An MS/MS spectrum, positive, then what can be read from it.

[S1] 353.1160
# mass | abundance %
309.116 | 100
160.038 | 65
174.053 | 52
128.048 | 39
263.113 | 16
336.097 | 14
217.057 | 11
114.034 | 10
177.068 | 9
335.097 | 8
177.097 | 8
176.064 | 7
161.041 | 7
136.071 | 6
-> Composition C16H21N2O5S+; not identified further. This scan alone may not settle the call. Elutes at 0.3 min.

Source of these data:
Organism or sample type: Homo sapiens
Study design: Lipidomics of HuH-7_Lok liver cells with stable overexpression of NAFLD-associated genes (TM6SF2 wild type and E167K variant) or antisense knockdown, grown in delipidated serum medium and loaded with oleic acid. The design compares variant and wild-type overexpression with vector controls, and knockdown with scrambled controls.
Strain: HuH-7_Lok
Genotype: scrambled control
Material: cells
Medium: delipidated serum DMEM
Method: positive mode QTOF
Dose: 200 uM
Time: 24 hours
Treatment: BSA-oleic acid
Dataset: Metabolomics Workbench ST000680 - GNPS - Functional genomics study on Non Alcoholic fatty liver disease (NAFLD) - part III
